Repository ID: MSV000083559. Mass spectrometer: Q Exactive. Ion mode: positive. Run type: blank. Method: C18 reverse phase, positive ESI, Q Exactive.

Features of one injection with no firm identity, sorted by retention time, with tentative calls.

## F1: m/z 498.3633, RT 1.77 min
90.977 <20> | 97.065 <8> "C6H9O+" | 115.075 <100> "C6H11O2+" | 117.091 <53> "C6H13O2+" | 126.102 <5> | 158.964 <6> | 175.133 <24> "C9H19O3+" | 214.834 <6> | 226.952 <7>
Which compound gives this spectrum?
Ion C24H52NO9+, likely [M+NH4]+ of C24H48O9; structure open.

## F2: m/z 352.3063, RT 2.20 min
80.948 <59> | 83.085 <5> "C6H11+" | 85.101 <36> "C6H13+" | 89.060 <100> | 89.081 <6> | 90.977 <56> | 99.044 <5> "C5H7O2+" | 124.086 <6> | 133.086 <55> | 148.087 <5> | 158.964 <26> | 177.113 <8> | 195.122 <67> "C8H19O5+" | 216.923 <12> | 230.140 <45> | 246.033 <6> | 335.279 <59> "C18H39O5+" | 336.282 <9>
What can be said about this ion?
Ion C18H42NO5+, likely [M+NH4]+ of C18H38O5; structure open. Likely class: Organooxygen compounds.
Possible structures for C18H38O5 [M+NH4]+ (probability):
  0.12 2-[2-[2-(2-decoxyethoxy)ethoxy]ethoxy]ethanol, CCCCCCCCCCOCCOCCOCCOCCO
  0.08 2-[2-[2-[2-(8-methylnonoxy)ethoxy]ethoxy]ethoxy]ethanol, CC(C)CCCCCCCOCCOCCOCCOCCO
  0.06 2-[2-[2-[2-(5-methylnonoxy)ethoxy]ethoxy]ethoxy]ethanol, CCCCC(C)CCCCOCCOCCOCCOCCO
  0.74 none of these

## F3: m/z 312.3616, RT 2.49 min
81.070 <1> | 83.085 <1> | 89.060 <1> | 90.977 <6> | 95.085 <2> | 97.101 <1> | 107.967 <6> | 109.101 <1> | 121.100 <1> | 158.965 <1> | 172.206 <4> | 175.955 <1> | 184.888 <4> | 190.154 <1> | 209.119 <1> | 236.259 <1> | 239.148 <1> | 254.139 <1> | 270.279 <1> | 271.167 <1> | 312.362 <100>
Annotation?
Small ions: 172.206 C11H26N+, 109.101 C8H13+, 97.101 C7H13+, 95.085 C7H11+, 89.060 C4H9O2+, 83.085 C6H11+, 81.070 C6H9+. No confident formula. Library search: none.

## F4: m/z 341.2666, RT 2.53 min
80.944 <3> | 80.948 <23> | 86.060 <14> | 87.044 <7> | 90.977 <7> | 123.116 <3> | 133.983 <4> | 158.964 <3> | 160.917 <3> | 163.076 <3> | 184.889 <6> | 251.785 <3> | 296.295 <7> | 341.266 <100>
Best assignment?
Composition C18H38NaO4+; not identified further. This ion alone may not settle the call.

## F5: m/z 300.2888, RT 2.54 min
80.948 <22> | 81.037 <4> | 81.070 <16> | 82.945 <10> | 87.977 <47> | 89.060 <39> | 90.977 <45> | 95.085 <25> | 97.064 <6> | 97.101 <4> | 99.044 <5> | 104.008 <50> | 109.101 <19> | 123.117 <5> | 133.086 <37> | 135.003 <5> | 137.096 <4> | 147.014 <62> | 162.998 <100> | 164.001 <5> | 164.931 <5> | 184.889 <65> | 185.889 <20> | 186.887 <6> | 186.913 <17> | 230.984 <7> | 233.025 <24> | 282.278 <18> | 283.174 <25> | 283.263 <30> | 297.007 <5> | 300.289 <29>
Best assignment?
Composition C18H38NO2+; not identified further. Much of the strong signal is not assigned to this ion.

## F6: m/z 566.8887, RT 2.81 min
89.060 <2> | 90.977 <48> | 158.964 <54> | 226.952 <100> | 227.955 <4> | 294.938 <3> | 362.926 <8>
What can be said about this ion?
Likely inorganic or metal-containing ion.

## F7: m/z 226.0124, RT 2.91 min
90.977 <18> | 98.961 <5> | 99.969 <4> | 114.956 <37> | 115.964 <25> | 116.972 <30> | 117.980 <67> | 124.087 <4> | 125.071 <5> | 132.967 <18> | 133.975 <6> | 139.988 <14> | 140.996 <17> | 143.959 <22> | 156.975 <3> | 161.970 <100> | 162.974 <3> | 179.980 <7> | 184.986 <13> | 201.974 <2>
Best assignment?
Likely inorganic or metal-containing ion.

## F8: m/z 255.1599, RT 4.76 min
81.070 <2> | 83.086 <5> "C6H11+" | 84.960 <7> | 87.044 <5> "C4H7O2+" | 89.060 <7> | 95.086 <9> "C7H11+" | 107.085 <3> | 109.101 <21> "C8H13+" | 123.081 <3> | 133.086 <3> | 135.080 <7> "C9H11O+" | 137.096 <10> "C9H13O+" | 139.075 <9> "C8H11O2+" | 149.133 <14> "C11H17+" | 151.148 <13> "C11H19+" | 153.091 <2> | 158.928 <7> | 163.075 <2> | 167.143 <9> "C11H19O+" | 176.939 <6> | 186.923 <2> | 191.143 <2> | 193.158 <3> | 195.138 <100> "C12H19O2+" | 196.141 <19> | 204.933 <6> | 214.919 <2> | 232.928 <19> | 239.150 <3> | 250.939 <10> | 255.162 <11> "C14H23O4+ (precursor)"
What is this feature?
Ion C14H23O4+, likely [M+H]+ of C14H22O4; structure open.
